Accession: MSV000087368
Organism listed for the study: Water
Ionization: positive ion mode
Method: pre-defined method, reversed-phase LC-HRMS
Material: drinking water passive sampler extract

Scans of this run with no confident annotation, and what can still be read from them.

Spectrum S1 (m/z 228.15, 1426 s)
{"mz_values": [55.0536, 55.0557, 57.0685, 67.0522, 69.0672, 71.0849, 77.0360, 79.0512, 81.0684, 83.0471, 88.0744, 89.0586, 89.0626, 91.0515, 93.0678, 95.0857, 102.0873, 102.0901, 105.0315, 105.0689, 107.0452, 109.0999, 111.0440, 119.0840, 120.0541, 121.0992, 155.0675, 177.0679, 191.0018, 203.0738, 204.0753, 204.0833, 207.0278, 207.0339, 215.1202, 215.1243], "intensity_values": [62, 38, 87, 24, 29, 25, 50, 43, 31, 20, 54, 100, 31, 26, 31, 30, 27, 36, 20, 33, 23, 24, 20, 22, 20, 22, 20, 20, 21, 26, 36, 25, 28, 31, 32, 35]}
Small ions: 95.0857 C7H11+. No confident formula. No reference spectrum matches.

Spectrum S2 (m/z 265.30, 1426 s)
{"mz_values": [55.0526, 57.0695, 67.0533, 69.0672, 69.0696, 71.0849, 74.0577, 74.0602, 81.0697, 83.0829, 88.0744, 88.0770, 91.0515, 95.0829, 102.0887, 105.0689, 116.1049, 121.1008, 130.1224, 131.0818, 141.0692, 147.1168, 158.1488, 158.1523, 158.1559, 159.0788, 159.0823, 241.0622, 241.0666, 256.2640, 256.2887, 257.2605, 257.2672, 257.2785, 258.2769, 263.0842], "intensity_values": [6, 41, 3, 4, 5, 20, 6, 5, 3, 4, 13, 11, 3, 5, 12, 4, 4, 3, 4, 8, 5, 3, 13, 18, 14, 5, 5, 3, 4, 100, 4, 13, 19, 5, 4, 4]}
Small ions: 57.0695 C4H9+. No confident formula. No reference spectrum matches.

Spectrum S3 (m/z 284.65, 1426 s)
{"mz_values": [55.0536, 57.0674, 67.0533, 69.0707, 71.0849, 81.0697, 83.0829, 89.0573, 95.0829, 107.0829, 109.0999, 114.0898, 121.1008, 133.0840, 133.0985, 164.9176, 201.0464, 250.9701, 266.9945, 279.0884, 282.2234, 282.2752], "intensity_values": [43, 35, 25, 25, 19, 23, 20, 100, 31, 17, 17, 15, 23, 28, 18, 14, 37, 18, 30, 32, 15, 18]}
Small ions: 81.0697 C6H9+. No confident formula. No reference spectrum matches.

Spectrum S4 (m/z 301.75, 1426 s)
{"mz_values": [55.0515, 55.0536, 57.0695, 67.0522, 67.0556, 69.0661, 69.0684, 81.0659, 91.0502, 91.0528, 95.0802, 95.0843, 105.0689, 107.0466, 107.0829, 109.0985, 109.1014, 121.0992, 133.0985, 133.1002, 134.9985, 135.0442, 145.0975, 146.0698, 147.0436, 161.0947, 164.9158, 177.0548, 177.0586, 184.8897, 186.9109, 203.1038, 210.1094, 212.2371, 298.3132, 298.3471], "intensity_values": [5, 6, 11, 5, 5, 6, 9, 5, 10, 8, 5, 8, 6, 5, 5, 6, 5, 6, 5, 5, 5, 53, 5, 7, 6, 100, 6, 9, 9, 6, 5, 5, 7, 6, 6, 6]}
Small ions: 57.0695 C4H9+. No confident formula. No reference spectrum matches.

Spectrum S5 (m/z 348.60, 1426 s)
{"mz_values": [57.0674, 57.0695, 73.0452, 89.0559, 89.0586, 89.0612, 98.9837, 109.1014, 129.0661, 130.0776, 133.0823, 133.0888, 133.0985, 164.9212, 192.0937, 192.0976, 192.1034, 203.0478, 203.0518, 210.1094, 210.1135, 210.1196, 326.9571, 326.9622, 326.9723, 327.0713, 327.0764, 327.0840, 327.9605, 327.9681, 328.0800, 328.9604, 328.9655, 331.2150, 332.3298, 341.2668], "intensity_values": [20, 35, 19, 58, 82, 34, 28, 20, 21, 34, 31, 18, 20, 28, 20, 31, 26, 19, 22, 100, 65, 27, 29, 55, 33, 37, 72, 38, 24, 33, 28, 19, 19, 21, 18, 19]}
Small ions: 129.0661 C5H9N2O2+, 109.1014 C8H13+, 57.0695 C4H9+. No confident formula. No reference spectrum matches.

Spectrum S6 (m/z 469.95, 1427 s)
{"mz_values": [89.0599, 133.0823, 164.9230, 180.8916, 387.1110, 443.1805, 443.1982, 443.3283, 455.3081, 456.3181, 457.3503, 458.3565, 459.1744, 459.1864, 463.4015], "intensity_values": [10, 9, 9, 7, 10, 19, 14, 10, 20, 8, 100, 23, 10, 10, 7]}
Small ions: 89.0599 C4H9O2+. No confident formula. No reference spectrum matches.

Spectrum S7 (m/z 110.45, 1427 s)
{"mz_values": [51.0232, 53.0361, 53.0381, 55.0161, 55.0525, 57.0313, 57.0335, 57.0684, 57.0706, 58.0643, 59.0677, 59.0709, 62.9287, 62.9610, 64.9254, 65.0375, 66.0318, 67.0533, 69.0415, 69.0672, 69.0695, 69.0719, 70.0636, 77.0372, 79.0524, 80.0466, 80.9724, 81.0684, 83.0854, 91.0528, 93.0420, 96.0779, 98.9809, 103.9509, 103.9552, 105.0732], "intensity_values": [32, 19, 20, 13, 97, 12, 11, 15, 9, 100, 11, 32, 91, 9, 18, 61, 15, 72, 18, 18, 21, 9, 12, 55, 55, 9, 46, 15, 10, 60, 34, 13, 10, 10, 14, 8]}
No confident formula. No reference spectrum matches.

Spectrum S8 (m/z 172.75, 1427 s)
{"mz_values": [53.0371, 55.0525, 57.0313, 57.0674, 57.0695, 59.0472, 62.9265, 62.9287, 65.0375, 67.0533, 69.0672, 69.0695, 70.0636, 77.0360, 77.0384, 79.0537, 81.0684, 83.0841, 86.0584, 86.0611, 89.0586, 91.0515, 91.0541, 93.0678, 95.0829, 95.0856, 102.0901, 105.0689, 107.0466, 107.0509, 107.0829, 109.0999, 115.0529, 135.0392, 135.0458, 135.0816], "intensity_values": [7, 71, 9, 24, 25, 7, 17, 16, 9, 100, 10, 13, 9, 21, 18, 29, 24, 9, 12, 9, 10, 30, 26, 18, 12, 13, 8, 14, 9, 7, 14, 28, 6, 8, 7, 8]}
No confident formula. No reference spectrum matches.
